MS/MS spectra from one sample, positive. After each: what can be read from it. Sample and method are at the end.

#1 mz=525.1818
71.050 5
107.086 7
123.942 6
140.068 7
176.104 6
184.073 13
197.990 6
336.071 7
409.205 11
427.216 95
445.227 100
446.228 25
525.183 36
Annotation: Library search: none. No confident formula. Losses from the precursor: SO3 to 445.227. Low-mass fragments fit 107.086 C8H11+, 71.050 C4H7O+. RT = 4.2 min

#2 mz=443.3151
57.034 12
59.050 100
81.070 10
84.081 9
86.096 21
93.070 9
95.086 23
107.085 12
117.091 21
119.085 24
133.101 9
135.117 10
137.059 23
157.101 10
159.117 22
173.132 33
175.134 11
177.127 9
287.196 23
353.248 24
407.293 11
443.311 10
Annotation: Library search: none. No confident formula. Losses from the precursor: 2 H2O to 407.293. Low-mass fragments fit 173.132 C13H17+, 159.117 C12H15+, 157.101 C12H13+, 135.117 C10H15+, 133.101 C10H13+, 119.085 C9H11+, 107.085 C8H11+, 95.086 C7H11+, 93.070 C7H9+, 86.096 C5H12N+, 84.081 C5H10N+, 81.070 C6H9+, 59.050 C3H7O+, 57.034 C3H5O+. RT = 4.3 min

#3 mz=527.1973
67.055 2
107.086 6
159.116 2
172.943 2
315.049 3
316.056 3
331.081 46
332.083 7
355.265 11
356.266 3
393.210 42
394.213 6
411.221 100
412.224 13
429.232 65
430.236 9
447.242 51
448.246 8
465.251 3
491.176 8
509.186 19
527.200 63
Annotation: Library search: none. No confident formula. Losses from the precursor: H2O to 509.186, SO3 to 447.242. Low-mass fragments fit 107.086 C8H11+. RT = 4.3 min

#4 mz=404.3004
58.066 3
86.060 22 C4H8NO+
104.071 100 C4H10NO2+
204.160 11 C10H22NO3+
290.195 5 C14H28NO5+
333.221 3
351.231 5
369.244 5
387.253 11
404.301 14 precursor
Annotation: Best ion formula, uncertain: C21H42NO6+. Another ion of the same compound would help confirm this. Estimated probability 0.78. RT = 4.4 min

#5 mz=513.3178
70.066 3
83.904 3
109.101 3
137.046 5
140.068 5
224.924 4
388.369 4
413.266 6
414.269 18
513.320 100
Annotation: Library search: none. No confident formula. Low-mass fragments fit 109.101 C8H13+, 70.066 C4H8N+. RT = 4.4 min

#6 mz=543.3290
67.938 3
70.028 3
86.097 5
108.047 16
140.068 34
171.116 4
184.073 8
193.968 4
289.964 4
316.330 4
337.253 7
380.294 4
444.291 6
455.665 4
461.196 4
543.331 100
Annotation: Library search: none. No confident formula. Low-mass fragments fit 171.116 C13H15+, 86.097 C5H12N+, 70.028 C3H4NO+. RT = 4.4 min

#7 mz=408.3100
81.070 4
95.085 3
105.070 4
107.085 5 C8H11+
119.085 4
133.101 4
145.101 5 C11H13+
147.117 3
159.117 7 C12H15+
199.148 4 C15H19+
213.164 9 C16H21+
227.179 4
241.195 4
245.153 4
247.169 3
313.215 3
319.241 4 C24H31+
337.252 6 C24H33O+
355.263 100 C24H35O2+
356.267 13
373.274 29 C24H37O3+
374.277 4
Annotation: Tentatively 7alpha-hydroxy-3-oxo-5beta-cholan-24-oate, CC(CCC(=O)O)C1CCC2C3C(O)CC4CC(=O)CCC4(C)C3CCC12C or a related isomer (C24H38O4, [M+NH4]+). Class: Steroids and steroid derivatives. Estimated probability 0.69. RT = 4.3 min.
Candidates for C24H38O4 [M+NH4]+, with the chance of each: Apocholic acid, CC(CCC(=O)O)C1CCC2=C3CCC4CC(O)CCC4(C)C3CC(O)C21C: 0.30 | 7alpha-hydroxy-3-oxo-5beta-cholan-24-oate, CC(CCC(=O)O)C1CCC2C3C(O)CC4CC(=O)CCC4(C)C3CCC12C: 0.12 | other: 0.58

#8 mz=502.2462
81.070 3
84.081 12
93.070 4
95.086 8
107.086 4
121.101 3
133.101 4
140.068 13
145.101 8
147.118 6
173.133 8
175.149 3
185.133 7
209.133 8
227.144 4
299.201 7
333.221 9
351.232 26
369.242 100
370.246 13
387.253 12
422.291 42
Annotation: Composition C24H40NO8S+; not identified further. RT = 4.2 min

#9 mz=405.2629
81.070 9 C6H9+
86.060 17
93.070 13 C7H9+
95.086 9 C7H11+
104.071 94
109.101 10 C8H13+
145.101 12 C11H13+
159.117 13 C12H15+
185.132 11 C14H17+
195.117 12 C15H15+
197.133 10 C15H17+
209.133 10 C16H17+
223.149 12
305.226 31 C23H29+
323.236 34 C23H31O+
333.221 23 C24H29O+
351.232 100 C24H31O2+
352.236 15
369.243 72 C24H33O3+
370.246 11
387.253 81 C24H35O4+
388.256 10
Annotation: Likely formula C24H36O5 ([M+H]+, ion C24H37O5+). Class: Steroids and steroid derivatives. Estimated probability 0.97. RT = 4.4 min.
Candidates for C24H36O5 [M+H]+, with the chance of each: 3alpha,11-Dihydroxy-12-oxo-5beta-chol-9(11)-en-24-oic Acid, CC(CCC(=O)O)C1CCC2C3CCC4CC(O)CCC4(C)C3=C(O)C(=O)C12C: 0.18 | 7beta-hydroxy-3,12-dioxo-5beta-cholan-24-oate, CC(CCC(=O)O)C1CCC2C3C(O)CC4CC(=O)CCC4(C)C3CC(=O)C12C: 0.12 | other: 0.70

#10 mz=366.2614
57.940 1
72.081 1 C4H10N+
73.054 1
81.070 1 C6H9+
81.975 1
83.036 1
93.070 1 C7H9+
117.071 1
126.883 1
131.049 18 C9H7O+
149.060 1
202.123 4
219.149 2
220.133 1
237.160 1
263.136 1
348.250 8 C19H35NNaO3+
366.262 100 precursor
Annotation: Best ion formula, uncertain: C19H37NNaO4+. This scan alone may not settle the call. Estimated probability 0.83. RT = 4.3 min.
Candidates for C19H37NO4 [M+Na]+, with the chance of each: 2-(tetradecylamino)pentanedioic acid, CCCCCCCCCCCCCCNC(CCC(=O)O)C(=O)O: 0.07 | 16-hydroxy-9-(propanoylamino)hexadecanoic acid, CCC(=O)NC(CCCCCCCO)CCCCCCCC(=O)O: 0.03 | 7-[acetyl-(4-hydroxy-4-methylnonyl)amino]heptanoic acid, CCCCCC(C)(O)CCCN(CCCCCCC(=O)O)C(C)=O: 0.03 | other: 0.87

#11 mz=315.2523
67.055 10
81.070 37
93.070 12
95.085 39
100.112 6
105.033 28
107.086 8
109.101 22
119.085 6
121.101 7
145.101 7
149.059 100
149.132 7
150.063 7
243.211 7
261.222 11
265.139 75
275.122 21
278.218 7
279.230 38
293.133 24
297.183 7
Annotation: Best ion formula, uncertain: C18H35O4+. RT = 4.4 min

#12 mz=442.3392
57.034 8 C3H5O+
59.050 100 C3H7O+
72.081 7
81.070 5 C6H9+
95.085 6 C7H11+
107.085 5 C8H11+
117.091 41 C6H13O2+
131.085 5 C10H11+
132.077 12
137.060 14 C8H9O2+
145.102 5 C11H13+
159.117 6 C12H15+
173.133 6 C13H17+
175.133 12 C9H19O3+
243.211 9 C18H27+
250.143 9
267.169 9
287.196 10
351.086 13
353.247 4
371.258 5
425.308 6
Annotation: Likely PPG (7), CC(O)COC(C)COC(C)COC(C)COC(C)COC(C)COC(C)CO (C21H44O8, [M+NH4]+). Class: Organooxygen compounds. Estimated probability 0.85. RT = 4.2 min.
Candidates for C21H44O8 [M+NH4]+, with the chance of each: PPG (7), CC(O)COC(C)COC(C)COC(C)COC(C)COC(C)COC(C)CO: 0.85 | other: 0.15

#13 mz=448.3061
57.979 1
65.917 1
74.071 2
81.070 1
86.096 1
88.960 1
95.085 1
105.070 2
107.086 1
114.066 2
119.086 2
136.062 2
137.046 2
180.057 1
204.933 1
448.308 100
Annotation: Best ion formula, uncertain: C26H42NO5+. RT = 4.4 min

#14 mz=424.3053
59.049 5 C3H7O+
81.070 2
95.085 3
107.085 2
109.101 2
119.086 3
133.101 3
145.101 3
157.101 3
159.117 4
211.148 4
229.159 3
243.174 2
245.153 2
259.169 2
335.237 13 C24H31O+
353.248 38 C24H33O2+
354.251 6
355.085 4
371.258 100 C24H35O3+
372.262 16
389.269 3
Annotation: Likely 3-Dehydrocholic acid, CC(CCC(=O)O)C1CCC2C3C(O)CC4CC(=O)CCC4(C)C3CC(O)C12C or a close isomer (C24H38O5, [M+NH4]+). Class: Steroids and steroid derivatives. Estimated probability 0.88. RT = 4.2 min.
Candidates for C24H38O5 [M+NH4]+, with the chance of each: 3-Dehydrocholic acid, CC(CCC(=O)O)C1CCC2C3C(O)CC4CC(=O)CCC4(C)C3CC(O)C12C: 0.39 | other: 0.61

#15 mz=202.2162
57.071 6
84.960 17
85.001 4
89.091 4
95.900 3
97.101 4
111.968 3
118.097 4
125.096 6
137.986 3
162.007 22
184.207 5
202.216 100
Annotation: Best ion formula, uncertain: C12H28NO+. RT = 4.3 min

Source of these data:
Sample origin: Mus musculus
Instrument: Q Exactive
Preparation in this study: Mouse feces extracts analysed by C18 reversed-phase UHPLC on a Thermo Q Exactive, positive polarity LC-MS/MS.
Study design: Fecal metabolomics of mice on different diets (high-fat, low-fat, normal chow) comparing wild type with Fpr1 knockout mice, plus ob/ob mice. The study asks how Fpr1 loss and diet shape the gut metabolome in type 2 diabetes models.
Sample: medium: normal chow diet; material: feces; genotype: Fpr1 knockout
Title: SEED - Fpr1
